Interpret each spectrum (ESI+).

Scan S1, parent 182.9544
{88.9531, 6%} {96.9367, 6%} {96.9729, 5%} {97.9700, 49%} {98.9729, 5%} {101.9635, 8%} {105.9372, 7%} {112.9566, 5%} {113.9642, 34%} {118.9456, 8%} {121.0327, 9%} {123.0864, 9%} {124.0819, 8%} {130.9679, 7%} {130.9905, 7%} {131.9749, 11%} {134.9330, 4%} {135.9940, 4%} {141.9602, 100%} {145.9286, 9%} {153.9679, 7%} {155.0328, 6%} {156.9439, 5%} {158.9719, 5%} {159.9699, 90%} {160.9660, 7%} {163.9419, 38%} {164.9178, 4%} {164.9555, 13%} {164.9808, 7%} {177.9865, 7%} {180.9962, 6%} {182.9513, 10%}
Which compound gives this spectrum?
Reads as inorganic or metal-containing ion. A better scan would help confirm this. Retention time: 138 s.

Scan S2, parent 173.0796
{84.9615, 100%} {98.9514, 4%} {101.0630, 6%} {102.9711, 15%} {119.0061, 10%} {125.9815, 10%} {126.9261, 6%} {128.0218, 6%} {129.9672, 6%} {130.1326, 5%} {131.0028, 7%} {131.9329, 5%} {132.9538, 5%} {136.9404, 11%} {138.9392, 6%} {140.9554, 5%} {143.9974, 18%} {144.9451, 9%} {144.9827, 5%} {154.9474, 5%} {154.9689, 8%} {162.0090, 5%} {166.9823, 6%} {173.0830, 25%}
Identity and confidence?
Reads as inorganic or metal-containing ion. A better scan would help confirm this. Retention time: 138 s.

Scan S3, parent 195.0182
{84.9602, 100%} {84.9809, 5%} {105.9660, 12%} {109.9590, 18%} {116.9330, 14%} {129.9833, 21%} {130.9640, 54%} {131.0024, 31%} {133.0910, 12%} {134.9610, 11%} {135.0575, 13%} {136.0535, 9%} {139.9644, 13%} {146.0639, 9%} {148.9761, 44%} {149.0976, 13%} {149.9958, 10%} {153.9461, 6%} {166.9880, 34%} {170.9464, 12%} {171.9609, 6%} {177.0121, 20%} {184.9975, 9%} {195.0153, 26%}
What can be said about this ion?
Reads as inorganic or metal-containing ion. Retention time: 137 s.

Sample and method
Acquired on: maXis 4G
Run type: blank
Study: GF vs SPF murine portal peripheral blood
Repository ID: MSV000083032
